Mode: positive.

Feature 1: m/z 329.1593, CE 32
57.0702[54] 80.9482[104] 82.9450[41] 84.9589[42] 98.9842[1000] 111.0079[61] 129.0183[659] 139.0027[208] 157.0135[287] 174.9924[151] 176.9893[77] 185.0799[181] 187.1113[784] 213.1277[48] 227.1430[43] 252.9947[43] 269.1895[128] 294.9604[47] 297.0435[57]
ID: Low-mass fragments fit 157.0135 C6H5O5+, 129.0183 C5H5O4+, 111.0079 C5H3O3+, 57.0702 C4H9+. No formula scored well. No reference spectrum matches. The spectrum may be mixed. RT = 15.1 min

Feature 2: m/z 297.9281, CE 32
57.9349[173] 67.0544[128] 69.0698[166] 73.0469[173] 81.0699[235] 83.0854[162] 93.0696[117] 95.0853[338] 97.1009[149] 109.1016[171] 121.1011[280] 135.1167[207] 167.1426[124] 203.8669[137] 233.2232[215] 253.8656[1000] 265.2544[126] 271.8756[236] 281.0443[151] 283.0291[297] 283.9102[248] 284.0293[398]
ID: Low-mass fragments fit 97.1009 C7H13+, 95.0853 C7H11+, 93.0696 C7H9+, 83.0854 C6H11+, 81.0699 C6H9+, 69.0698 C5H9+, 67.0544 C5H7+. No formula scored well. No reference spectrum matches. The spectrum may be mixed. RT = 15.2 min

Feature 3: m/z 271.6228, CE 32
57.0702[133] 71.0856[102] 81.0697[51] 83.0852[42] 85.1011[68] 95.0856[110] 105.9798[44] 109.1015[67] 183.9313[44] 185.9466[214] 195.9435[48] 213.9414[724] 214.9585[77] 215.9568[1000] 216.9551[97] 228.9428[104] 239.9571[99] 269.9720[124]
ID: Likely inorganic or metal-containing ion. The spectrum may be mixed. RT = 15.7 min

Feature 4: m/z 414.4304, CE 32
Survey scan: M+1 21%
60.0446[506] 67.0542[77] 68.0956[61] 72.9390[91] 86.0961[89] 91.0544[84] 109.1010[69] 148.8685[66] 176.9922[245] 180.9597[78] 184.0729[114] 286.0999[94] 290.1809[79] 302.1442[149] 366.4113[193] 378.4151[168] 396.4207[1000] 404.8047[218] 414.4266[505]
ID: Tentative composition C26H56NO2+. RT = 15.8 min.
Assigned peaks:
  60.0446 C2H6NO+
  67.0542 C5H7+
  86.0961 C5H12N+
  109.1010 C8H13+
  396.4207 C26H54NO+
  414.4266 C26H56NO2+ precursor

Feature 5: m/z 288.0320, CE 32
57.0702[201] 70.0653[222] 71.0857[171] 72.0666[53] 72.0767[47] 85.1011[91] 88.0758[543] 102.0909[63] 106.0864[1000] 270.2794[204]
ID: Low-mass fragments fit 85.1011 C6H13+, 71.0857 C5H11+, 70.0653 C4H8N+, 57.0702 C4H9+. Possible markers: 70.0653 (proline immonium). No formula scored well. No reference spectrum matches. The spectrum may be mixed. RT = 15.9 min

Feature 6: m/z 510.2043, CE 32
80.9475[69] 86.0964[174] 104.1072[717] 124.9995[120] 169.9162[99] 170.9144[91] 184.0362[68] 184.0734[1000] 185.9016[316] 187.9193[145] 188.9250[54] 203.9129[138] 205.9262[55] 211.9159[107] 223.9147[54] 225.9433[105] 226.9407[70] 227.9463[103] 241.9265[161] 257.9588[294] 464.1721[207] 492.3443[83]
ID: Low-mass fragments fit 104.1072 C5H14NO+, 86.0964 C5H12N+. Possible markers: 104.1072 (choline). No formula scored well. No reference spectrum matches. The spectrum may be mixed. RT = 15.9 min

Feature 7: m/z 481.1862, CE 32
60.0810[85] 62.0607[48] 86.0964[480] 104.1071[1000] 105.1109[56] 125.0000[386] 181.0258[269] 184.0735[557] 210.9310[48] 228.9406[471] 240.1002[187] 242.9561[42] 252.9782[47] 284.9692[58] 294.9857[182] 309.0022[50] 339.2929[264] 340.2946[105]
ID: Low-mass fragments fit 104.1071 C5H14NO+, 86.0964 C5H12N+, 60.0810 C3H10N+. Possible markers: 104.1071 (choline). No formula scored well. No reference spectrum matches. The spectrum may be mixed. RT = 16.0 min

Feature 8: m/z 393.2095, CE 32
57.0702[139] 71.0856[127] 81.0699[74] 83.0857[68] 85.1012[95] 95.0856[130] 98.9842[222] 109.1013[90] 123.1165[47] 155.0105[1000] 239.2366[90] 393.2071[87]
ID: Low-mass fragments fit 109.1013 C8H13+, 95.0856 C7H11+, 85.1012 C6H13+, 83.0857 C6H11+, 81.0699 C6H9+, 71.0856 C5H11+, 57.0702 C4H9+. Ranked ion formulas (unconfirmed): C16H34NaO9+ 0.40. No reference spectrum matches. The spectrum may be mixed. RT = 16.0 min

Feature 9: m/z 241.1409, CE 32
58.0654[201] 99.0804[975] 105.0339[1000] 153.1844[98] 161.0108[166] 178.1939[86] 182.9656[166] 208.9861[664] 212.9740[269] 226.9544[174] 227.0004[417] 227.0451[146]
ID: Low-mass fragments fit 99.0804 C6H11O+, 58.0654 C3H8N+. No formula scored well. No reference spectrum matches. The spectrum may be mixed. RT = 16.0 min

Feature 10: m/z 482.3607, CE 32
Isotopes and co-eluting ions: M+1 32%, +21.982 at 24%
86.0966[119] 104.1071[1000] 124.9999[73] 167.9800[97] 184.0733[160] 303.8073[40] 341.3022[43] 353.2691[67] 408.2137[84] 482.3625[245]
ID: Tentatively the lipid LPC O-16:0 (C24H52NO6P, [M+H]+). This ion alone may not settle the call. RT = 16.1 min.
Assigned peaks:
  86.0966 C5H12N+
  104.1071 C5H14NO+
  124.9999 C2H6O4P+
  184.0733 C5H15NO4P+
  482.3625 C24H53NO6P+ precursor

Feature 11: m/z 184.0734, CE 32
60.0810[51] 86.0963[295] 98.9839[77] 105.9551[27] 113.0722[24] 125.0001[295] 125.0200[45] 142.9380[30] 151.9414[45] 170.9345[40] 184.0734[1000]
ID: Neutral losses: C3H9N to 125.0001, H3PO4 to 86.0963. Low-mass fragments fit 86.0963 C5H12N+, 60.0810 C3H10N+. No formula scored well. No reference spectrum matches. RT = 16.2 min

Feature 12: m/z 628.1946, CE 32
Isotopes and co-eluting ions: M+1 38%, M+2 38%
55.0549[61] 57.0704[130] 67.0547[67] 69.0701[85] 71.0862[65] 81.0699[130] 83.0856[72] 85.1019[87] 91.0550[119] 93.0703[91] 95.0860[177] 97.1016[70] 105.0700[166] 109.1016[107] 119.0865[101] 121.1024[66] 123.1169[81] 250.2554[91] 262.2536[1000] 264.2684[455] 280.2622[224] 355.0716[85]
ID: Low-mass fragments fit 123.1169 C9H15+, 109.1016 C8H13+, 105.0700 C8H9+, 97.1016 C7H13+, 95.0860 C7H11+, 93.0703 C7H9+, 83.0856 C6H11+, 81.0699 C6H9+, 71.0862 C5H11+, 69.0701 C5H9+, 67.0547 C5H7+, 57.0704 C4H9+. No formula scored well. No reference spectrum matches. RT = 16.5 min

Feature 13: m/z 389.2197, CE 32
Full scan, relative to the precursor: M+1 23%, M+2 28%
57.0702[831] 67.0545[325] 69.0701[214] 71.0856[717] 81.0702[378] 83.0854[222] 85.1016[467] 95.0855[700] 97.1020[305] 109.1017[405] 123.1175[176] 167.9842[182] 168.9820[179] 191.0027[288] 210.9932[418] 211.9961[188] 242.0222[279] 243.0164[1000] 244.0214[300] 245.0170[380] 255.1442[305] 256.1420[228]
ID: Low-mass fragments fit 109.1017 C8H13+, 95.0855 C7H11+, 85.1016 C6H13+, 83.0854 C6H11+, 81.0702 C6H9+, 71.0856 C5H11+, 69.0701 C5H9+, 67.0545 C5H7+, 57.0702 C4H9+. No formula scored well. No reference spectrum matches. RT = 16.6 min

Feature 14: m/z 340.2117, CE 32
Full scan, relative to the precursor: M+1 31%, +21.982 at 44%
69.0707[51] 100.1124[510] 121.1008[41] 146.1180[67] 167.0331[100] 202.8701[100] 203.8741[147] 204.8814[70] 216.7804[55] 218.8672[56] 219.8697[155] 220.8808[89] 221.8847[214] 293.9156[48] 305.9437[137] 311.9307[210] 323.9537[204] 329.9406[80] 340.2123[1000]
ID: Tentative composition C18H30NO5+. RT = 16.9 min

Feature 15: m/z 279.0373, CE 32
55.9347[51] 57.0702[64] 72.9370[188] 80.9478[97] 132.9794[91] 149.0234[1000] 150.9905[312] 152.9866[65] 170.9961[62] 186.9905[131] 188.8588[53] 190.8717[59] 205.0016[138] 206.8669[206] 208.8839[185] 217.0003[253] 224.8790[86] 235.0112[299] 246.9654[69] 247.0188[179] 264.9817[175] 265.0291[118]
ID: Low-mass fragments fit 57.0702 C4H9+. No formula scored well. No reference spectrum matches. The spectrum may be mixed. RT = 16.9 min

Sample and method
MS platform: Thermo Q Exactive HF-X Orbitrap
Study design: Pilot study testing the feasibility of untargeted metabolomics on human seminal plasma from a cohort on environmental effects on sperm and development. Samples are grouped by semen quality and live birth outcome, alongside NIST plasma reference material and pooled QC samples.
Sample: run type: pooled QC; material: Seminal plasma; chromatography: Reversed phase; Acquity UPLC HSS T3 C18 (100 x 2.1mm, 1.8um)
Dataset: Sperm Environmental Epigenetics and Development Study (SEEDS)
